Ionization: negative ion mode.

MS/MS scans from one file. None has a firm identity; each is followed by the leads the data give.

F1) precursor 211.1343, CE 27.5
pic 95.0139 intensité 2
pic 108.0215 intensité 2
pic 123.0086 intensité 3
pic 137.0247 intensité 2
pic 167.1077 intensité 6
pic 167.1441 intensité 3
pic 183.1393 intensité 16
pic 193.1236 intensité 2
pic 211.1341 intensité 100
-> Tentatively the lipid FA 12:2;O (C12H20O3, [M-H]-). Confidence 0.53.
Fragment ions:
- 211.1341 precursor
- 193.1236 C12H17O2- loss of H2O
- 183.1393 C11H19O2- loss of CO
- 167.1441 C11H19O- loss of CO2
- 167.1077 C10H15O2- loss of C2H4O
- 108.0215 C6H4O2-•
- 95.0139 C5H3O2-

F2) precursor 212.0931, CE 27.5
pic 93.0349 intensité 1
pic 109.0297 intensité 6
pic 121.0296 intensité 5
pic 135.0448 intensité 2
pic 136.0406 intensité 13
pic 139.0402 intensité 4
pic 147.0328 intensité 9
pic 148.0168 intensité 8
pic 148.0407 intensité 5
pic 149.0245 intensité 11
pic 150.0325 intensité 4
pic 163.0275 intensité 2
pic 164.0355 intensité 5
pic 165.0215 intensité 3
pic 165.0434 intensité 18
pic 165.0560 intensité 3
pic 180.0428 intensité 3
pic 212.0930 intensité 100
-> Ion C10H14NO4-, likely [M-H]- of C10H15NO4; structure open. Confidence 0.82.
Fragment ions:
- 212.0930 precursor
- 180.0428 C9H8O4-•
- 165.0560 C9H9O3- loss of CH5NO
- 165.0434 C8H7NO3-•
- 164.0355 C8H6NO3- loss of C2H8O
- 150.0325 C8H6O3-•
- 149.0245 C8H5O3- loss of C2H9NO
- 148.0407 C8H6NO2- loss of C2H8O2
- 147.0328 C8H5NO2-•
- 139.0402 C7H7O3- loss of C3H7NO
- 136.0406 C7H6NO2- loss of C3H8O2
- 135.0448 C8H7O2- loss of C2H7NO2
- 121.0296 C7H5O2- loss of C3H9NO2
- 109.0297 C6H5O2-
- 93.0349 C6H5O-

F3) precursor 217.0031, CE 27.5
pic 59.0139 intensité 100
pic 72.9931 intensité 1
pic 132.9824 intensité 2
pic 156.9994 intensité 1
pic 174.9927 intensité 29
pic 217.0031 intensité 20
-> Precursor loses C2H2O to 174.9927. Fragments with one fitting formula: 59.0139 C2H3O2-. Ranked ion formulas (unconfirmed): C4H11O6P2- (66% of fragment height). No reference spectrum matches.

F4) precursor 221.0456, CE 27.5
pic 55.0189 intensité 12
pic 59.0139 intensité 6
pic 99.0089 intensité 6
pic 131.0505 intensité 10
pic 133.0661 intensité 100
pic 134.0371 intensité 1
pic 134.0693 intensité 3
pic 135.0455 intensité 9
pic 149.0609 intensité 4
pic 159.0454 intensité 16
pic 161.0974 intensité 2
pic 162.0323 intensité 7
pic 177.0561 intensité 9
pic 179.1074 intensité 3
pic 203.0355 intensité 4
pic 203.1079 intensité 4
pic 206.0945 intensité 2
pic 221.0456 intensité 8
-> Likely 2-Succinylbenzoate, O=C(O)CCC(=O)c1ccccc1C(=O)O (C11H10O5, [M-H]-). Likely class: Organooxygen compounds. Confidence 0.72.
Chance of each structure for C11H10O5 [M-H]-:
- 2-Succinylbenzoate, O=C(O)CCC(=O)c1ccccc1C(=O)O 72%
- not listed 28%
Fragment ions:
- 221.0456 precursor
- 177.0561 C10H9O3- loss of CO2
- 159.0454 C10H7O2- loss of CH2O3
- 149.0609 C9H9O2- loss of C2O3
- 135.0455 C8H7O2- loss of C3H2O3
- 133.0661 C9H9O- loss of C2O4
- 131.0505 C9H7O- loss of C2H2O4
- 99.0089 C4H3O3- (*C(=O)CCC(=O)O)
- 59.0139 C2H3O2- acetate or sugar cross-ring ion
- 55.0189 C3H3O-

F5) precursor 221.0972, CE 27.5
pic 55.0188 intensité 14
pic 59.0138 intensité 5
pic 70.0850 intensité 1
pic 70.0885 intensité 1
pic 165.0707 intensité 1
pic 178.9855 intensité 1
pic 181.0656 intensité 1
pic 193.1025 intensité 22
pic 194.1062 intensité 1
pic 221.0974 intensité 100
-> Ion C16H13O-, likely [M-H]- of C16H14O; structure open. Confidence 0.81.
Fragment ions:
- 221.0974 precursor
- 193.1025 C15H13- loss of CO
- 55.0188 C3H3O-

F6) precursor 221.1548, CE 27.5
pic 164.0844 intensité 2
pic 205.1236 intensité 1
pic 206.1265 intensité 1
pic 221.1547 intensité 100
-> Tentatively 2,5-Di-tert-butylhydroquinone, CC(C)(C)c1cc(O)c(C(C)(C)C)cc1O (C14H22O2, [M-H]-). Confidence 0.54.
Chance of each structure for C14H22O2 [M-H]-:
- 2,5-Di-tert-butylhydroquinone, CC(C)(C)c1cc(O)c(C(C)(C)C)cc1O 54%
- 2,6-Di-tert-butylhydroquinone, CC(C)(C)c1cc(O)cc(C(C)(C)C)c1O 21%
- 3,5-ditert-butylbenzene-1,2-diol, CC(C)(C)c1cc(O)c(O)c(C(C)(C)C)c1 5%
- not listed 20%
Fragment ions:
- 221.1547 precursor
- 205.1236 C13H17O2- loss of CH4
- 164.0844 C10H12O2-•

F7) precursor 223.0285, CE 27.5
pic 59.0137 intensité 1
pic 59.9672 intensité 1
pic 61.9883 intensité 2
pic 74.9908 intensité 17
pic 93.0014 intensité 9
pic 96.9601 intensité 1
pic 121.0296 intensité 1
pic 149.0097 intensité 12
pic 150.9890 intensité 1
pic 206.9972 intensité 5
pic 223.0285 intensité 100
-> Ranked ion formulas (unconfirmed): C7H11O6S- (89% of fragment height). If right, neutral C7H12O6S, [M-H]-. Assuming C7H11O6S-: main product ions: 206.9972 C6H7O6S-, 149.0097 C4H5O6-, 121.0296 C7H5O2-, 96.9601 HO4S-, 93.0014 C2H5O2S-, 74.9908 C2H3OS-, 59.0137 C2H3O2-. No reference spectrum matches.

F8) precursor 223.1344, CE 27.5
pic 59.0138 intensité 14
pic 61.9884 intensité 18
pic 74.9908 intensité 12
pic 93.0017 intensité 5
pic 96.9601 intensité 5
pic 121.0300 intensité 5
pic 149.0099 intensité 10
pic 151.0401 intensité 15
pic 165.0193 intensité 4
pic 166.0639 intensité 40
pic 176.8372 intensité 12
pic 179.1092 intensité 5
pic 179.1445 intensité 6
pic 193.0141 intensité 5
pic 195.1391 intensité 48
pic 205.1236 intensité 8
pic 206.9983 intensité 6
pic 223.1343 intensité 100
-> Precursor loses H2O to 205.1236, CO to 195.1391, CO2 to 179.1445. Fragments with one fitting formula: 59.0138 C2H3O2-. Formula: undetermined. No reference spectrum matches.

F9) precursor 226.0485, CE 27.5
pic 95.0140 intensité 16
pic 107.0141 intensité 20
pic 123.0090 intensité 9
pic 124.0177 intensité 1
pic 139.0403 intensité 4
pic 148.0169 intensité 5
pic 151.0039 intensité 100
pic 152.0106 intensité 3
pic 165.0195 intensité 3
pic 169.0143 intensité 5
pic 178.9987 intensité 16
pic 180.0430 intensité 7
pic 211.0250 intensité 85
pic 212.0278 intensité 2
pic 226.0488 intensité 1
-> Ranked ion formulas (unconfirmed): C6H13NO6P- (91% of fragment height). Assuming C6H13NO6P-: fragment formulas: 180.0430 C5H11NO4P-, 148.0169 C4H7NO3P-, 95.0140 C5H3O2-. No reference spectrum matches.

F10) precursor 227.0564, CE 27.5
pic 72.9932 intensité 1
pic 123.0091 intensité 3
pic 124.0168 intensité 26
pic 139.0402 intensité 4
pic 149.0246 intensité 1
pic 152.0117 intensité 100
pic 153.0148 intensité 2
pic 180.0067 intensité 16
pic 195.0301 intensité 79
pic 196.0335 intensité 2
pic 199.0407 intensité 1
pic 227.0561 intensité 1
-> Best ion formula, uncertain: C10H11O6-. Confidence 0.73.
Fragment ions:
- 227.0561 precursor
- 195.0301 C9H7O5- loss of CH4O
- 152.0117 C7H4O4-•
- 139.0402 C7H7O3- loss of C3H4O3
- 124.0168 C6H4O3-•

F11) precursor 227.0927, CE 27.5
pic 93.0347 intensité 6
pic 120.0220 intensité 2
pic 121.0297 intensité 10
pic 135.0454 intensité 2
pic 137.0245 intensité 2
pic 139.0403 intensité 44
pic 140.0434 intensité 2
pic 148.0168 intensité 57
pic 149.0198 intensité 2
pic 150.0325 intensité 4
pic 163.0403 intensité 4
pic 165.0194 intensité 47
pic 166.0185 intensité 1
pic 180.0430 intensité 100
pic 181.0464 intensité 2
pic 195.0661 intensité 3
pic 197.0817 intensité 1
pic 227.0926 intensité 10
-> Tentatively 4-(1,2,2-trimethoxyethyl)benzene-1,2-diol, COC(OC)C(OC)c1ccc(O)c(O)c1 or a related isomer (C11H16O5, [M-H]-). Confidence 0.50.
Chance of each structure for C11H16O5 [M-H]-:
- 4-(1,2,2-trimethoxyethyl)benzene-1,2-diol, COC(OC)C(OC)c1ccc(O)c(O)c1 40%
- 4,4,5,5-tetramethoxycyclohepta-2,6-dien-1-one, COC1(OC)C=CC(=O)C=CC1(OC)OC 3%
- not listed 57%
Fragment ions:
- 227.0926 precursor
- 180.0430 C9H8O4-•
- 165.0194 C8H5O4- loss of C3H10O
- 163.0403 C9H7O3- loss of C2H8O2
- 139.0403 C7H7O3- loss of C4H8O2
- 121.0297 C7H5O2-
- 93.0347 C6H5O-

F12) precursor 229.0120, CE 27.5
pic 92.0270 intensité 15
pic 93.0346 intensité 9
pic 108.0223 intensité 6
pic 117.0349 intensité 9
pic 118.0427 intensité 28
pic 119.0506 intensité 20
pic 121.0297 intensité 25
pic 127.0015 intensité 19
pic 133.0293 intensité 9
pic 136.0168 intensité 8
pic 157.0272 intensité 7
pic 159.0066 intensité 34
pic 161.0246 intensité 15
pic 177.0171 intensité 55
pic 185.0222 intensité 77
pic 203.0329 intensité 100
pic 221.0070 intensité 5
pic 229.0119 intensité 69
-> Best ion formula, uncertain: C10H4F3O3-.

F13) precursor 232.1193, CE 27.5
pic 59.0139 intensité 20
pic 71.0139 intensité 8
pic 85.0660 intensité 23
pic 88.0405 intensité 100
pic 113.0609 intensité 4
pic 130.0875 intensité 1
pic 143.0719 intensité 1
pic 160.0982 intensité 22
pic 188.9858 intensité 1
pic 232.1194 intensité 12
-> Ion C10H18NO5-, likely [M-H]- of C10H19NO5; structure open. Confidence 0.99.
Chance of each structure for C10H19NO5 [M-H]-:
- CC(C)(CCO)C(O)C(=O)NCCC(=O)O 24%
- CC(O)C(C)(C)C(O)C(=O)NCCC(=O)O 5%
- CCC(C)(CO)C(O)C(=O)NCCC(=O)O (in silico) 5%
- not listed 66%
Fragment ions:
- 232.1194 precursor
- 160.0982 C7H14NO3- loss of C3H4O2
- 113.0609 C6H9O2-
- 88.0405 C3H6NO2-
- 85.0660 C5H9O-
- 71.0139 C3H3O2-
- 59.0139 C2H3O2-

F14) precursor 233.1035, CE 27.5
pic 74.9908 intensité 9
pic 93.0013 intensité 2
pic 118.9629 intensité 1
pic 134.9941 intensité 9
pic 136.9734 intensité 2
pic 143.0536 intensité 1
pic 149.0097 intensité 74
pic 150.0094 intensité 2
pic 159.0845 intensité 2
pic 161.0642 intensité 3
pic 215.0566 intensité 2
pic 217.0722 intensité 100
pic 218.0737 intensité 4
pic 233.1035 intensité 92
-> Ranked ion formulas (unconfirmed): C11H21OS2- (72% of fragment height). If right, neutral C11H22OS2, [M-H]-. Assuming C11H21OS2-: peaks explained: 217.0722 C10H17OS2-, 149.0097 C5H9OS2-, 134.9941 C4H7OS2-, 74.9908 C2H3OS-. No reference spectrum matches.

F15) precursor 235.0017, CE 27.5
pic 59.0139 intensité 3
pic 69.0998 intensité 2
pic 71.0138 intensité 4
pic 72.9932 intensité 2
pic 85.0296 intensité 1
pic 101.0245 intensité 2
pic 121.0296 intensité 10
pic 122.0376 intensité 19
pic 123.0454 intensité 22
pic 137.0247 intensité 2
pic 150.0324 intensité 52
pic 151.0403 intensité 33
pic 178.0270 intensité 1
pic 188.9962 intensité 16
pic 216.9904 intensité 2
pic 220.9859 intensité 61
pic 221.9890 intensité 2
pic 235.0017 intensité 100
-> Precursor loses CH2O2 to 188.9962. Ranked ion formulas (unconfirmed): C8H8ClO6- (88% of fragment height). Assuming C8H8ClO6-: main product ions: 220.9859 C7H6ClO6-, 188.9962 C7H6ClO4-, 123.0454 C7H7O2-, 121.0296 C7H5O2-, 101.0245 C4H5O3-, 71.0138 C3H3O2-, 59.0139 C2H3O2-. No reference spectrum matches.
